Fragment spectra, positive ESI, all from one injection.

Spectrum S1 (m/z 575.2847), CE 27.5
67.0550|55[C5H7+] 69.0706|28[C5H9+] 79.0549|50[C6H7+] 81.0341|97[C5H5O+] 81.0705|39[C6H9+] 85.0290|35[C4H5O2+] 91.0547|100[C7H7+] 93.0704|48[C7H9+] 95.0496|62[C6H7O+] 95.0861|27[C7H11+] 97.0651|25[C6H9O+] 105.0703|41[C8H9+] 119.0857|62[C9H11+] 129.0700|24[C10H9+] 137.0961|24[C9H13O+] 161.0596|25[C10H9O2+] 173.0593|27[C11H9O2+] 189.0546|37[C11H9O3+] 273.1126|38[C16H17O4+] 301.1427|52 557.2729|83 575.2849|81[precursor]
Assignment: Ion C31H43O10+, likely [M+H]+ of C31H42O10; structure open.
Candidates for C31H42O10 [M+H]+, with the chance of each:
- papulacandin D, CCC(C)CCC=CC=C(C)C(O)CC=CC=CC(=O)OC1C(O)C(CO)OC2(OCc3cc(O)cc(O)c32)C1O (32%)
- other (68%)

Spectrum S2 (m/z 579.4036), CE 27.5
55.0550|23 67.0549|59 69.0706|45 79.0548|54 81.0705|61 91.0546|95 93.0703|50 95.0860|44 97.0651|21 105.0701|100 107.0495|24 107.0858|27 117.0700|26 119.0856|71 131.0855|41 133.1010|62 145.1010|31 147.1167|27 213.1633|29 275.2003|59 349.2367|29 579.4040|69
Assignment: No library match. Tentative formulas, best first: C37H55O5+, score 0.76. If C37H55O5+: assigned ions: 349.2367 C21H33O4+, 275.2003 C18H27O2+, 213.1633 C16H21+, 147.1167 C11H15+, 145.1010 C11H13+, 133.1010 C10H13+, 131.0855 C10H11+, 119.0856 C9H11+, 117.0700 C9H9+, 107.0858 C8H11+, 107.0495 C7H7O+, 105.0701 C8H9+, 97.0651 C6H9O+, 95.0860 C7H11+, 93.0703 C7H9+, 91.0546 C7H7+, 81.0705 C6H9+, 79.0548 C6H7+, 69.0706 C5H9+, 67.0549 C5H7+, 55.0550 C4H7+.

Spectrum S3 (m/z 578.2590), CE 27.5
85.0290|25[C4H5O2+] 97.0288|33[C5H5O2+] 105.0702|20[C8H9+] 107.0494|58[C7H7O+] 131.0856|18[C10H11+] 133.1012|40[C10H13+] 143.0855|21[C11H11+] 151.1116|37[C10H15O+] 155.0854|24[C12H11+] 157.1010|29[C12H13+] 168.0933|34[C13H12+•] 183.1167|100[C14H15+] 201.1270|24[C14H17O+] 211.1115|23[C15H15O+] 229.1220|60[C15H17O2+] 247.1325|23[C15H19O3+] 265.1432|63[C15H21O4+] 299.0548|31[C16H11O6+] 313.0698|24 314.0728|17[C9H16NO11+] 354.0681|18 516.1213|27
Assignment: Ion C29H40NO11+, likely [M+NH4]+ of C29H36O11; structure open.

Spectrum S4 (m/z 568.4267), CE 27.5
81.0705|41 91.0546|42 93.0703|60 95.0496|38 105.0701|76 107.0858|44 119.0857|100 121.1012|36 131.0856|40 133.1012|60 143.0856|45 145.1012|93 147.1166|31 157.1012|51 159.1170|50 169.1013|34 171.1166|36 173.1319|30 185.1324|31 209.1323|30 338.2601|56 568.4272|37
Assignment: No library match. No formula scored well. Small ions: 171.1166 C13H15+, 169.1013 C13H13+, 159.1170 C12H15+, 157.1012 C12H13+, 147.1166 C11H15+, 145.1012 C11H13+, 143.0856 C11H11+, 133.1012 C10H13+, 131.0856 C10H11+, 121.1012 C9H13+, 119.0857 C9H11+, 107.0858 C8H11+, 105.0701 C8H9+, 95.0496 C6H7O+, 93.0703 C7H9+, 91.0546 C7H7+, 81.0705 C6H9+. Commonly read as 91.0546 (benzyl or tropylium), though other structures fit.

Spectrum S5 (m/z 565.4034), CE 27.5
81.0705|35[C6H9+] 91.0547|36[C7H7+] 93.0703|46[C7H9+] 95.0860|38[C7H11+] 105.0702|76[C8H9+] 107.0859|50[C8H11+] 109.1014|54[C8H13+] 119.0857|100[C9H11+] 121.1014|65[C9H13+] 131.0856|34[C10H11+] 133.1012|47[C10H13+] 135.1167|39[C10H15+] 143.0854|34[C11H11+] 145.1012|57[C11H13+] 157.1012|63[C12H13+] 171.1168|29[C13H15+] 175.1482|43[C13H19+] 183.1166|29[C14H15+] 197.1320|33[C15H17+] 273.1855|40[C18H25O2+] 299.2008|62[C20H27O2+] 565.4036|54[precursor]
Assignment: Tentatively CC(C#CC1=C(C)CC(O)CC1(C)C)=CC=CC(C)=CC=CC=C(C)C=CC=C(C)C#CC1C(C)=CC(O)CC1(C)C or a related isomer (C40H52O2, [M+H]+). Class: Prenol lipids.
Candidates, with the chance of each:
- violaxanthin, CC(C=CC=C(C)C=CC12OC1(C)CC(O)CC2(C)C)=CC=CC=C(C)C=CC=C(C)C=CC12OC1(C)CC(O)CC2(C)C as [M+H-2H2O]+ (5%)
- CC(C#CC1=C(C)CC(O)CC1(C)C)=CC=CC(C)=CC=CC=C(C)C=CC=C(C)C#CC1C(C)=CC(O)CC1(C)C as [M+H]+ (5%)
- other (90%)

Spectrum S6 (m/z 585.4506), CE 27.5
55.0550|19[C4H7+] 67.0550|53[C5H7+] 69.0706|22[C5H9+] 79.0548|34[C6H7+] 81.0704|60[C6H9+] 91.0546|29[C7H7+] 93.0703|46[C7H9+] 95.0859|51[C7H11+] 105.0701|32[C8H9+] 107.0858|28[C8H11+] 109.1014|26[C8H13+] 117.0700|14[C9H9+] 119.0857|28[C9H11+] 121.1013|26[C9H13+] 131.0855|23[C10H11+] 133.1011|30[C10H13+] 135.1167|18[C10H15+] 145.1010|22[C11H13+] 147.1167|21[C11H15+] 159.1167|19[C12H15+] 173.1324|15[C13H17+] 585.4507|100[precursor]
Assignment: Tentative composition C37H61O5+.

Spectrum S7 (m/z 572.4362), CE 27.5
57.0707|23[C4H9+] 67.0548|2 69.0706|3 71.0862|26[C5H11+] 73.0655|8[C4H9O+] 83.0861|4 85.1017|27[C6H13+] 87.0447|6[C4H7O2+] 89.0602|100[C4H9O2+] 99.1174|3 107.0706|4[C4H11O3+] 117.0912|8[C6H13O2+] 130.0863|4 133.0859|50[C6H13O3+] 141.1638|5[C10H21+] 177.1120|20[C8H17O4+] 185.1901|5[C12H25O+] 221.1380|2 229.2159|11[C14H29O2+] 273.2407|6 415.2535|4[C18H39O10+] 555.4089|7
Assignment: Tentatively CCCCCCCCCCOCCOCCOCCOCCOCCOCCOCCOCCOCCO or a related isomer (C28H58O10, [M+NH4]+). Class: Organooxygen compounds.
Candidates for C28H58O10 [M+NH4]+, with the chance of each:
- CCCCCCCCCCOCCOCCOCCOCCOCCOCCOCCOCCOCCO (53%)
- CC(C)CCCCCCCOCCOCCOCCOCCOCCOCCOCCOCCOCCO (4%)
- other (43%)

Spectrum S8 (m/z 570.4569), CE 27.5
57.0707|62[C4H9+] 69.0707|9[C5H9+] 71.0862|58[C5H11+] 73.0655|7[C4H9O+] 83.0862|5[C6H11+] 85.1017|34[C6H13+] 87.0445|5[C4H7O2+] 89.0602|100[C4H9O2+] 99.1170|8[C7H15+] 111.1170|5[C8H15+] 113.1328|6[C8H17+] 117.0913|5[C6H13O2+] 133.0859|71[C6H13O3+] 160.1121|6[C11H14N+] 177.1120|31[C8H17O4+] 178.1229|5[C11H16NO+] 221.1377|5[C10H21O5+] 283.1756|5[C12H27O7+] 315.2894|5 327.2021|5[C14H31O8+] 371.2281|13[C16H35O9+] 553.4280|14
Assignment: Tentatively CCCCCCCCCCCCCOCCOCCOCCOCCOCCOCCOCCOCCO or a related isomer (C29H60O9, [M+NH4]+).
Candidates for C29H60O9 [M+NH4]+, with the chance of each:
- CCCCCCCCCCCCCOCCOCCOCCOCCOCCOCCOCCOCCO (41%)
- CC(C)CCCCCCCCCCOCCOCCOCCOCCOCCOCCOCCOCCO (10%)
- other (49%)

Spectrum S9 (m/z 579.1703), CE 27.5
71.0498|26[C4H7O+] 85.0289|30[C4H5O2+] 165.0182|13[C8H5O4+] 271.0599|15[C15H11O5+] 281.0811|10[C17H13O4+] 283.0598|100[C16H11O5+] 295.0601|17[C17H11O5+] 297.0750|17 299.0547|26[C16H11O6+] 307.0599|17[C18H11O5+] 309.0747|26 313.0697|38 323.0546|11[C18H11O6+] 323.0908|17 325.0704|11[C18H13O6+] 337.0700|28 351.0859|23[C20H15O6+] 379.0807|46 397.0914|79[C21H17O8+] 415.1019|84[C21H19O9+] 433.1132|17[C21H21O10+] 561.1588|18
Assignment: Tentatively isovitexin 2''-O-rhamnoside, CC1OC(OC2C(c3c(O)cc4oc(-c5ccc(O)cc5)cc(=O)c4c3O)OC(CO)C(O)C2O)C(O)C(O)C1O or a related isomer (C27H30O14, [M+H]+).

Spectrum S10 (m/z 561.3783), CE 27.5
55.0550|51[C4H7+] 67.0550|96[C5H7+] 69.0707|29[C5H9+] 79.0549|63[C6H7+] 81.0704|100[C6H9+] 83.0861|29[C6H11+] 91.0546|63[C7H7+] 93.0703|74[C7H9+] 95.0860|55[C7H11+] 97.1015|34[C7H13+] 105.0701|41[C8H9+] 107.0858|58[C8H11+] 109.1015|38[C8H13+] 117.0700|25[C9H9+] 119.0856|45[C9H11+] 121.1013|25[C9H13+] 131.0855|42[C10H11+] 133.1012|33[C10H13+] 145.1010|39[C11H13+] 227.1272|30[C12H19O4+] 543.3679|99[C33H51O6+ (loss of H2O)] 561.3781|74[precursor]
Assignment: Ion C33H53O7+, likely [M+H]+ of C33H52O7; structure open.

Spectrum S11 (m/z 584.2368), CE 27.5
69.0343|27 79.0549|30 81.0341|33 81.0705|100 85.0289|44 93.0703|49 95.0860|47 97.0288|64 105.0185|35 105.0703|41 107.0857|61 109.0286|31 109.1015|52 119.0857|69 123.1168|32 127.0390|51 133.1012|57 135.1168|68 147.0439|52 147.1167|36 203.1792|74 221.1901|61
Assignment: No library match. Tentative formulas, best first: C24H42NO13S+, score 0.17. Small ions: 147.1167 C11H15+, 135.1168 C10H15+, 133.1012 C10H13+, 127.0390 C6H7O3+, 123.1168 C9H15+, 119.0857 C9H11+, 109.1015 C8H13+, 109.0286 C6H5O2+, 107.0857 C8H11+, 105.0703 C8H9+, 105.0185 C3H5O4+, 97.0288 C5H5O2+, 95.0860 C7H11+, 93.0703 C7H9+, 85.0289 C4H5O2+, 81.0705 C6H9+, 81.0341 C5H5O+.

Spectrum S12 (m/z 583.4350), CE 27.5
55.0550|16[C4H7+] 67.0550|36[C5H7+] 69.0706|16[C5H9+] 79.0548|26[C6H7+] 81.0705|39[C6H9+] 91.0546|27[C7H7+] 93.0703|28[C7H9+] 95.0859|30[C7H11+] 105.0701|29[C8H9+] 107.0857|19[C8H11+] 109.1013|14[C8H13+] 119.0856|25[C9H11+] 121.1012|16[C9H13+] 131.0855|22[C10H11+] 133.1011|28[C10H13+] 143.0854|15[C11H11+] 145.1011|19[C11H13+] 147.1167|17[C11H15+] 157.1011|17[C12H13+] 159.1168|16[C12H15+] 171.1165|16[C13H15+] 583.4348|100[precursor]
Assignment: Tentative composition C37H59O5+.

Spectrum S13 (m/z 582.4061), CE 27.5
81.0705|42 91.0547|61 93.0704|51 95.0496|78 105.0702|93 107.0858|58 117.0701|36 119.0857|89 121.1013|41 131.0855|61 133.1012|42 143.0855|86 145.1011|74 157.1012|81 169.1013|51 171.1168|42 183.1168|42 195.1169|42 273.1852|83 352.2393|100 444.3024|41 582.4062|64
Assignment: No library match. No formula scored well. Small ions: 171.1168 C13H15+, 169.1013 C13H13+, 157.1012 C12H13+, 145.1011 C11H13+, 143.0855 C11H11+, 133.1012 C10H13+, 131.0855 C10H11+, 121.1013 C9H13+, 119.0857 C9H11+, 117.0701 C9H9+, 107.0858 C8H11+, 105.0702 C8H9+, 95.0496 C6H7O+, 93.0704 C7H9+, 91.0547 C7H7+, 81.0705 C6H9+. Commonly read as 91.0547 (benzyl or tropylium), though other structures fit.

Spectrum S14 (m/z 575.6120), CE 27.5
55.0551|30[C4H7+] 57.0707|73[C4H9+] 67.0550|37[C5H7+] 69.0706|74[C5H9+] 69.9932|7 71.0863|58[C5H11+] 81.0705|80[C6H9+] 83.0862|64[C6H11+] 85.1018|40[C6H13+] 95.0860|100[C7H11+] 97.1016|61[C7H13+] 99.1171|6[C7H15+] 109.1015|68[C8H13+] 111.1171|42[C8H15+] 123.1171|31[C9H15+] 125.1326|22[C9H17+] 137.1324|12[C10H17+] 139.1481|7[C10H19+] 151.1482|12[C11H19+] 165.1642|11[C12H21+] 557.6031|18[C40H77+ (loss of H2O)] 575.6104|19[precursor]
Assignment: Tentative composition C40H79O+.

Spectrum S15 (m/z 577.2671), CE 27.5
67.0550|28[C5H7+] 79.0549|43[C6H7+] 81.0342|17[C5H5O+] 81.0705|39[C6H9+] 91.0546|47[C7H7+] 93.0704|55[C7H9+] 95.0860|29[C7H11+] 105.0702|49[C8H9+] 107.0858|34[C8H11+] 109.0287|17[C6H5O2+] 119.0858|43[C9H11+] 121.1013|27[C9H13+] 131.0855|21[C10H11+] 133.1012|39[C10H13+] 135.1168|23[C10H15+] 145.1011|19[C11H13+] 147.1167|33[C11H15+] 159.1167|19[C12H15+] 161.1326|24[C12H17+] 241.1951|29[C18H25+] 259.2056|75[C18H27O+] 351.2528|100[C21H35O4+]
Assignment: A weak lead: SQMG 18:4, C27H44O11S, [M+H]+.

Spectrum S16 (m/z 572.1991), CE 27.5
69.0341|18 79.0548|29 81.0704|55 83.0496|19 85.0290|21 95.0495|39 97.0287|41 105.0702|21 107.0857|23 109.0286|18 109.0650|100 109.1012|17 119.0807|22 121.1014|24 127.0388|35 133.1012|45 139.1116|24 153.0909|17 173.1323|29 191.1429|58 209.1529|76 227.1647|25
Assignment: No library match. No formula scored well. Small ions: 173.1323 C13H17+, 139.1116 C9H15O+, 133.1012 C10H13+, 127.0388 C6H7O3+, 121.1014 C9H13+, 109.1012 C8H13+, 109.0650 C7H9O+, 109.0286 C6H5O2+, 107.0857 C8H11+, 105.0702 C8H9+, 97.0287 C5H5O2+, 95.0495 C6H7O+, 85.0290 C4H5O2+, 83.0496 C5H7O+, 81.0704 C6H9+, 79.0548 C6H7+.

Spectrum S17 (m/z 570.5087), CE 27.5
55.0551|10[C4H7+] 60.0452|84[C2H6NO+] 67.0550|14[C5H7+] 69.0706|12[C5H9+] 79.0549|10[C6H7+] 81.0705|17[C6H9+] 83.0862|9[C6H11+] 91.0548|10[C7H7+] 93.0704|10[C7H9+] 95.0860|16[C7H11+] 105.0702|6[C8H9+] 109.1015|6[C8H13+] 119.0859|8[C9H11+] 245.2265|7[C18H29+] 262.2530|42[C18H32N+] 263.2361|9 272.2583|10[C16H34NO2+] 280.2635|39[C18H34NO+] 298.2740|16[C18H36NO2+] 534.4883|20[C34H64NO3+ (loss of 2 H2O)] 552.4987|100[C34H66NO4+ (loss of H2O)] 570.5103|6[precursor]
Assignment: Ion C34H68NO5+, likely [M+H]+ of C34H67NO5; structure open.

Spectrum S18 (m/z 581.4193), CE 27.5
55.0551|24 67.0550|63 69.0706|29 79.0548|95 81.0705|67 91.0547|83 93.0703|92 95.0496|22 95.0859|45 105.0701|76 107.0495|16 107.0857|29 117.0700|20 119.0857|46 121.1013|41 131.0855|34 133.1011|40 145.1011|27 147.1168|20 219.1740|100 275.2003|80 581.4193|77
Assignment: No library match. Tentative formulas, best first: C37H57O5+, score 0.80. If C37H57O5+: assigned ions: 275.2003 C18H27O2+, 219.1740 C15H23O+, 147.1168 C11H15+, 145.1011 C11H13+, 133.1011 C10H13+, 131.0855 C10H11+, 121.1013 C9H13+, 119.0857 C9H11+, 117.0700 C9H9+, 107.0857 C8H11+, 107.0495 C7H7O+, 105.0701 C8H9+, 95.0859 C7H11+, 95.0496 C6H7O+, 93.0703 C7H9+, 91.0547 C7H7+, 81.0705 C6H9+, 79.0548 C6H7+, 69.0706 C5H9+, 67.0550 C5H7+, 55.0551 C4H7+.

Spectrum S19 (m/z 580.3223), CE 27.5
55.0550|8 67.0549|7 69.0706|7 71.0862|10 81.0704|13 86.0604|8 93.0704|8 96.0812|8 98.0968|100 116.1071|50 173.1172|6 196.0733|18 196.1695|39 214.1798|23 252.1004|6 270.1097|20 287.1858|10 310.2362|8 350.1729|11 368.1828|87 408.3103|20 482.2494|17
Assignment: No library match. Tentative formulas, best first: C29H46N3O9+, score 0.40. Small ions: 173.1172 C9H17O3+, 116.1071 C6H14NO+, 98.0968 C6H12N+, 96.0812 C6H10N+, 93.0704 C7H9+, 86.0604 C4H8NO+, 81.0704 C6H9+.

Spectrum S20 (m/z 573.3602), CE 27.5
72.0814|27[C4H10N+] 74.0606|3 83.0609|6[C4H7N2+] 84.0449|15[C4H6NO+] 86.0969|100[C5H12N+] 101.0713|8[C4H9N2O+] 120.0656|7[C4H10NO3+] 131.1178|9[C6H15N2O+] 185.1648|23[C10H21N2O+] 212.1019|3 213.0870|6[C9H13N2O4+] 213.1595|21[C11H21N2O2+] 230.1133|16[C9H16N3O4+] 231.0974|9[C9H15N2O5+] 242.1495|23[C11H20N3O3+] 248.1240|11[C9H18N3O5+] 326.2428|5 343.1973|8[C15H27N4O5+] 343.2670|3 361.2078|10[C15H29N4O6+] 454.3016|4 573.3591|3[precursor]
Assignment: Ion C26H49N6O8+, likely [M+H]+ of C26H48N6O8; structure open.
Candidates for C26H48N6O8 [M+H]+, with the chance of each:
- CCC(C)C(NC(=O)C(N)CC(C)C)C(=O)NC(C(=O)NC(C(=O)NC(CCC(N)=O)C(=O)O)C(C)O)C(C)C (8%)
- CCC(C)C(NC(=O)C(NC(=O)C(N)CC(C)C)C(C)C)C(=O)NC(C(=O)NC(CCC(N)=O)C(=O)O)C(C)O (in silico) (5%)
- other (87%)

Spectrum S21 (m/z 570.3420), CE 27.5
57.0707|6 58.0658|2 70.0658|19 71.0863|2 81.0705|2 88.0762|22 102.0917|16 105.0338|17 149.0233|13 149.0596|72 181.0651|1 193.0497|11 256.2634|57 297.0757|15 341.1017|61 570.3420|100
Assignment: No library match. Tentative formulas, best first: C33H48NO7+, score 0.81. If C33H48NO7+: main product ions: 341.1017 C19H17O6+, 297.0757 C17H13O5+, 256.2634 C16H34NO+, 193.0497 C10H9O4+, 149.0596 C9H9O2+, 149.0233 C8H5O3+, 105.0338 C7H5O+, 102.0917 C5H12NO+, 88.0762 C4H10NO+, 70.0658 C4H8N+, 57.0707 C4H9+.

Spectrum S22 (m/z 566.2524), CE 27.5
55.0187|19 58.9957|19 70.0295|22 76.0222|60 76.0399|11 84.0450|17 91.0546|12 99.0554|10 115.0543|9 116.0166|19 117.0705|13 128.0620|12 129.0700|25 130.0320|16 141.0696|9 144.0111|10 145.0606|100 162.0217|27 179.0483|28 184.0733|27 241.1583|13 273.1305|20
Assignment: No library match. No formula scored well. Small ions: 145.0606 C5H9N2O3+, 141.0696 C11H9+, 129.0700 C10H9+, 117.0705 C9H9+, 115.0543 C9H7+, 99.0554 C4H7N2O+, 91.0546 C7H7+, 84.0450 C4H6NO+, 76.0399 C2H6NO2+. Commonly read as 84.0450 (glutamate or glutamine fragment), though other structures fit.

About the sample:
Organism listed for the study: Oenanthe javanica
Acquired on: Q Exactive
Dataset: Reference metabolome of Oenanthe javanica, several tissues, redundant spectra removed
